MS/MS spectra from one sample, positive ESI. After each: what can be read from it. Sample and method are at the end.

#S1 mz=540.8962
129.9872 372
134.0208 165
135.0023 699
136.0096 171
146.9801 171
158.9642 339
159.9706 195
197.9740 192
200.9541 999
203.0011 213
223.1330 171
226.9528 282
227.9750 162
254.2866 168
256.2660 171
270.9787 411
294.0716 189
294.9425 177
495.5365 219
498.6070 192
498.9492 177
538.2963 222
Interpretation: Likely inorganic or metal-containing ion. (p = 0.65). tR 11.4 min.

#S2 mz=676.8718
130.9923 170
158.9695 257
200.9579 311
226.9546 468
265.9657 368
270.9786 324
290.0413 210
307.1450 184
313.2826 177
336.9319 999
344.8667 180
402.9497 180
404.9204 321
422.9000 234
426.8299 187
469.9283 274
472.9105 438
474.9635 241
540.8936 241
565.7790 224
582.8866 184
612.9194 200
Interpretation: Likely inorganic or metal-containing ion. (p = 0.65). tR 11.4 min.

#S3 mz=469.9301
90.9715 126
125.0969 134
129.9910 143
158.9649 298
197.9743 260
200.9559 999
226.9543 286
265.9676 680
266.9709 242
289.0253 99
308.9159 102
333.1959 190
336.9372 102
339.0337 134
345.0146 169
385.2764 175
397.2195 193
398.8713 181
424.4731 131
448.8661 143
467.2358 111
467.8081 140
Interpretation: Likely inorganic or metal-containing ion. (p = 0.65). tR 11.4 min.

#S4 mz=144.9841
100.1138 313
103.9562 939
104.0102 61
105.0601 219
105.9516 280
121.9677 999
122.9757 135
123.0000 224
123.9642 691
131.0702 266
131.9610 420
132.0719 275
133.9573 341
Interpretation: Likely inorganic or metal-containing ion. (p = 0.80). tR 11.5 min.

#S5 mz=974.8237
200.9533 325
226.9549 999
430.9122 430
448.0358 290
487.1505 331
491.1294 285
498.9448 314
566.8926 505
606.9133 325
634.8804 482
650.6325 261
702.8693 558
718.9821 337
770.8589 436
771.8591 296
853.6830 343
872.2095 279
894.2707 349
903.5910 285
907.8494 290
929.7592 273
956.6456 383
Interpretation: Tentative composition C63H108NO6+. Some main peaks are unassigned, so the spectrum may be mixed. tR 11.5 min.

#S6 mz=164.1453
91.0531 97
93.0715 81
94.0668 69
96.0791 55
105.0744 71
106.0641 222
108.0823 57 C7H10N+ (loss of C4H8)
118.0644 70
120.0820 318 C8H10N+ (loss of C3H8)
121.0872 120
122.0901 59
123.1037 53
131.0766 49
133.9863 71
134.0983 422
135.1055 999 C9H13N+•
136.1093 181
146.0975 113
147.0911 49
148.1136 239 C10H14N+ (loss of CH4)
149.1207 230 C10H15N+•
164.1469 128
Interpretation: C11H18N+; most likely C11H17N as [M+H]+. No structure assigned. This scan alone may not settle the call. (p = 0.82). tR 11.6 min.

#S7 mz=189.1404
119.0743 246 C8H9N+•
133.0801 330
134.0971 999 C9H12N+ (loss of C3H5N)
134.8631 167
135.0989 260
148.1162 232
149.1201 432 C10H15N+•
151.1594 139
160.0914 270
160.1127 265 C11H14N+ (loss of CH3N)
189.1392 200 C12H17N2+ (precursor)
Interpretation: C12H17N2+; most likely C12H16N2 as [M+H]+. No structure assigned. (p = 0.82). tR 11.6 min.

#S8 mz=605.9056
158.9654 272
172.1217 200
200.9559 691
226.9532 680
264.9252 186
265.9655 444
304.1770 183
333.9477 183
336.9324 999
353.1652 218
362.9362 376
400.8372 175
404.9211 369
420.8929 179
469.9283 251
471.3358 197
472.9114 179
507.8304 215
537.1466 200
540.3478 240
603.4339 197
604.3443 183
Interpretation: Likely inorganic or metal-containing ion. (p = 0.65). tR 11.6 min.

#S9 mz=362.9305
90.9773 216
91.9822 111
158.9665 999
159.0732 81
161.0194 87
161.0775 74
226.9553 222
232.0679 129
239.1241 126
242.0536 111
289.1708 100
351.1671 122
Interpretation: Likely salt cluster ion: C5H5O10Na6+. (p = 0.97). tR 11.7 min.

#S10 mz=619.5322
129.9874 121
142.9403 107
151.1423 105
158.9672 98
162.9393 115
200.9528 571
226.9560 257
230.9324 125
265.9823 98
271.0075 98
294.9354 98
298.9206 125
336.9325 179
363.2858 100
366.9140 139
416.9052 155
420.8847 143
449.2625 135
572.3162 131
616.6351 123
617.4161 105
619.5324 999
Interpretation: Likely inorganic or metal-containing ion. (p = 0.65). tR 11.7 min.

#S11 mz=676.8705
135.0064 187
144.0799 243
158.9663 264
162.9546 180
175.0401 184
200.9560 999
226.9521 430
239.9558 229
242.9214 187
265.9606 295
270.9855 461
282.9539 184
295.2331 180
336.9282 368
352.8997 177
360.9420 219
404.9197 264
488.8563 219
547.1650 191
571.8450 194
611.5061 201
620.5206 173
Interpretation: Likely inorganic or metal-containing ion. (p = 0.65). tR 11.8 min.

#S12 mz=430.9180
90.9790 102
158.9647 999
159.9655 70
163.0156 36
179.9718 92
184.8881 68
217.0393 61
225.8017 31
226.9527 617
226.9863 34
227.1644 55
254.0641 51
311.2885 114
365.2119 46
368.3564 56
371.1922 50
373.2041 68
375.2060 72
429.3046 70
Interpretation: Likely inorganic or metal-containing ion. (p = 0.80). tR 11.8 min.

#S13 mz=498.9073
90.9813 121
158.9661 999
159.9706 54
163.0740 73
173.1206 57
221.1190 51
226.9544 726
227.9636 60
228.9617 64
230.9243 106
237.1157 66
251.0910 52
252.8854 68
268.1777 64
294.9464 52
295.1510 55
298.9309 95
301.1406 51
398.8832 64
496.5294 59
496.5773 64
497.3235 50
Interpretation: Likely inorganic or metal-containing ion. (p = 0.80). tR 11.9 min.

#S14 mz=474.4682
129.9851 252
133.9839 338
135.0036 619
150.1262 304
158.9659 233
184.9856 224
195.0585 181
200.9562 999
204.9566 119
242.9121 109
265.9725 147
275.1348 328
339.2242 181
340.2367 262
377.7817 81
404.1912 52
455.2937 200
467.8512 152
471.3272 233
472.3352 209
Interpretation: Tentative composition C30H61NNaO+. This ion alone may not settle the call. Some main peaks are unassigned, so the spectrum may be mixed. tR 12.0 min.

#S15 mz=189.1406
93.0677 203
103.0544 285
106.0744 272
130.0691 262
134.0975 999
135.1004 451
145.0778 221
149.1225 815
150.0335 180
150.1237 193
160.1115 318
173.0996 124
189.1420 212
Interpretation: The ion is C12H17N2+. This scan alone may not settle the call. Some main peaks are unassigned, so the spectrum may be mixed. tR 12.0 min.

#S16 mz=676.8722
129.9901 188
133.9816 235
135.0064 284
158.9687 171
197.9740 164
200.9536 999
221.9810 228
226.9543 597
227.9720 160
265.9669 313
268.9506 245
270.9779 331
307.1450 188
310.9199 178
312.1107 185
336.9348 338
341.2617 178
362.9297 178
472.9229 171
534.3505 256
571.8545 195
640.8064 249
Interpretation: Likely inorganic or metal-containing ion. (p = 0.65). tR 12.0 min.

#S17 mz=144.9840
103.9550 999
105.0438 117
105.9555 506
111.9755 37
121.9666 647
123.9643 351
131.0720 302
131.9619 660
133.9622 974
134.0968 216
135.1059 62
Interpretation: Likely inorganic or metal-containing ion. (p = 0.80). tR 12.0 min.

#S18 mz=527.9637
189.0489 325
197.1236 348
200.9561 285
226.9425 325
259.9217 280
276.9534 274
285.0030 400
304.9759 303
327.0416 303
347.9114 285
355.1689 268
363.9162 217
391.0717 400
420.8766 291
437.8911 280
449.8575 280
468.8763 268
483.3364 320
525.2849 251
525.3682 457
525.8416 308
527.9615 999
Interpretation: Likely inorganic or metal-containing ion. (p = 0.65). tR 12.1 min.

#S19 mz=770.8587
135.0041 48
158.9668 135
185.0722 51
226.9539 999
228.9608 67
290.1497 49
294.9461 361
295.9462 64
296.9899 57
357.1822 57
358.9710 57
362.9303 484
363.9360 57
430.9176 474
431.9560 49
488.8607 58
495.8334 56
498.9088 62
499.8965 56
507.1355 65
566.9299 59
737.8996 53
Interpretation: Likely salt cluster ion: C11H7O18F6Na10+. This scan alone may not settle the call. (p = 0.87). tR 12.1 min.

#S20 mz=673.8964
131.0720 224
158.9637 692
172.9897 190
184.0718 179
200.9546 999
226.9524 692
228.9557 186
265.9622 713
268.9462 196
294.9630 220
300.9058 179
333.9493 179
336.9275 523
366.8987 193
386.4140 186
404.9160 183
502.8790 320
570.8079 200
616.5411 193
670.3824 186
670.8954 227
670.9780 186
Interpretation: Likely inorganic or metal-containing ion. (p = 0.65). tR 12.2 min.

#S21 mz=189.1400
120.0819 122 C8H10N+ (loss of C4H7N)
122.0989 57
134.0980 999 C9H12N+ (loss of C3H5N)
135.1014 266
136.0792 129
148.1163 139
149.1207 435 C10H15N+•
150.1286 129 C10H16N+ (loss of C2HN)
158.0807 82
159.0974 159
160.1166 124
171.0867 117
172.1113 122
173.1180 114
174.1202 132
175.1533 127
Interpretation: The ion is C12H17N2+. This scan alone may not settle the call. (p = 0.96). tR 12.2 min.

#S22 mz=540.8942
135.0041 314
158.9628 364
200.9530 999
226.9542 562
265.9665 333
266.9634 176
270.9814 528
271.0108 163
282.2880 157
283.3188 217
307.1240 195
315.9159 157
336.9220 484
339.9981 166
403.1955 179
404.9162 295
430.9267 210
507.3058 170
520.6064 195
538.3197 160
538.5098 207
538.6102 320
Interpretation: Likely inorganic or metal-containing ion. (p = 0.65). tR 12.2 min.

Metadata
Organism: Homo sapiens
Acquired on: maXis
Study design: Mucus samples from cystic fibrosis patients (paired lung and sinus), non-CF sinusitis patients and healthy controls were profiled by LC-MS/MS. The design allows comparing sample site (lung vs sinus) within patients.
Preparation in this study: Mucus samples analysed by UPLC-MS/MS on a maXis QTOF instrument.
Material: sinus mucus
Data set: CF sinusitis samples
Tags: cystic fibrosis, sinusitis, sputum
